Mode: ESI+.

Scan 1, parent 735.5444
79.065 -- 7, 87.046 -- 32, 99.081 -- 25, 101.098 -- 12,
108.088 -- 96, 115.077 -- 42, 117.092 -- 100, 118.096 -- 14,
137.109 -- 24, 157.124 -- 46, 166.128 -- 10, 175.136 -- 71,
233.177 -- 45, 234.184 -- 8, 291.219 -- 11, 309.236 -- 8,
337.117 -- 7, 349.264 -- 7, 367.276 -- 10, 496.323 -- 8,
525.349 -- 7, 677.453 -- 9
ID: Tentative composition C42H76N2O6P+. A better scan would help confirm this. Confidence 0.85. Eluted at 9.3 min.

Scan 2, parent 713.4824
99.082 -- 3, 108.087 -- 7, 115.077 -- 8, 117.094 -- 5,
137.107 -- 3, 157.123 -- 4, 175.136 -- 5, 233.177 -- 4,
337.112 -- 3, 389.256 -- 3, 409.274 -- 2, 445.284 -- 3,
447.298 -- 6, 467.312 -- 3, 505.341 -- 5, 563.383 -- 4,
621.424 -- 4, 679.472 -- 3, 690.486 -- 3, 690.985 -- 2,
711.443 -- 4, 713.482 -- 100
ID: By mass alone: 115.077 C6H11O2+. Eluted at 9.3 min.

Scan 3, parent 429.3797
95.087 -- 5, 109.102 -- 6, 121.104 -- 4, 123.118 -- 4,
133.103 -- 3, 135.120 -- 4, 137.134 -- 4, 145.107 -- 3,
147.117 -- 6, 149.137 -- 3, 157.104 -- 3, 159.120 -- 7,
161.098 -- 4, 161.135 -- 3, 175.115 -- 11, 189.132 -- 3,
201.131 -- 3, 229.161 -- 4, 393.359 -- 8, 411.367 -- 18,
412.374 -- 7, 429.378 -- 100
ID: Mass differences fit H2O to 411.367, 2 H2O to 393.359. By mass alone: 137.134 C10H17+, 123.118 C9H15+, 109.102 C8H13+, 95.087 C7H11+. Eluted at 9.4 min.

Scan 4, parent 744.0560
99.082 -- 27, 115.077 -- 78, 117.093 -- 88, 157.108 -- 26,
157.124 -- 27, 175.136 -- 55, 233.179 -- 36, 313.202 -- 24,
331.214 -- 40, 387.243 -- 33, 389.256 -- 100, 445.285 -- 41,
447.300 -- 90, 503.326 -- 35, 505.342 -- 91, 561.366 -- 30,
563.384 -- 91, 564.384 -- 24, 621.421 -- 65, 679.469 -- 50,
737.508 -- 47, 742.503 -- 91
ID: By mass alone: 115.077 C6H11O2+, 99.082 C6H11O+. Eluted at 9.4 min.

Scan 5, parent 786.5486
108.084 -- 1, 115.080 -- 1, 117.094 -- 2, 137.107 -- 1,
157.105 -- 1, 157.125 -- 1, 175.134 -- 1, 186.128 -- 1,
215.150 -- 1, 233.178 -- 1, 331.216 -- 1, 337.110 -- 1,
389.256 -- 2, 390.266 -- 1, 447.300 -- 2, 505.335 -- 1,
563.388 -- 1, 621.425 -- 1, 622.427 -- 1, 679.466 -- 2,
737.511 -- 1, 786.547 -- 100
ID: Tentative composition C44H78NNaO7P+. Another ion of the same compound would help confirm this. Confidence 0.55. Eluted at 9.5 min.

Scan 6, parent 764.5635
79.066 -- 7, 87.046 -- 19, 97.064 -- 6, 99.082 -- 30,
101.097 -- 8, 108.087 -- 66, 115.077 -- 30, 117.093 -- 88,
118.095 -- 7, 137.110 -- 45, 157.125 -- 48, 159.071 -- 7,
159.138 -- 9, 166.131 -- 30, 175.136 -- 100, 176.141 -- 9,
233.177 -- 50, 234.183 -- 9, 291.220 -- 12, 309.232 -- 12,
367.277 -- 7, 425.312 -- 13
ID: A weak lead: PC O-36:6, C44H78NO7P, [M+H]+. A better scan would help confirm this. Confidence 0.62. Eluted at 9.5 min.

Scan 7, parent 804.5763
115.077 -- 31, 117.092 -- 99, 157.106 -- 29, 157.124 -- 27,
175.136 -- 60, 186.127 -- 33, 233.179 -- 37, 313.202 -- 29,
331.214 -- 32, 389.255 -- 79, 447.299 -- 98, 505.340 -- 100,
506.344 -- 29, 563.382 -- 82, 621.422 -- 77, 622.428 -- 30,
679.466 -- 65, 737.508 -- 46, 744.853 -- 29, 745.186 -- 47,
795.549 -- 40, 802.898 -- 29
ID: No confident match or formula. Eluted at 9.7 min.

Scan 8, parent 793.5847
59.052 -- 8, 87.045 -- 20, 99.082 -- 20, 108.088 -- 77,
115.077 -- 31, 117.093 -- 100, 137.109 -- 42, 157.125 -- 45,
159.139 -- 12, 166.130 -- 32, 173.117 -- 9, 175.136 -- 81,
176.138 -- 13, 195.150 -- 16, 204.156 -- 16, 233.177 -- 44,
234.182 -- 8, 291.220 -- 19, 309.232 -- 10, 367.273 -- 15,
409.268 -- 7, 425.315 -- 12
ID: By mass alone: 137.109 C8H13N2+, 99.082 C6H11O+, 87.045 C4H7O2+. Eluted at 9.7 min.

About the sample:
Source: Homo sapiens
Instrument: maXis
Preparation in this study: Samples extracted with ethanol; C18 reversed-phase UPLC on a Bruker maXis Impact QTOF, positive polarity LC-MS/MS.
This injection: method: C18 RP-UPLC maXis Impact positive mode; clinical group: healthy late preterm infant; material: skin swab
Tags: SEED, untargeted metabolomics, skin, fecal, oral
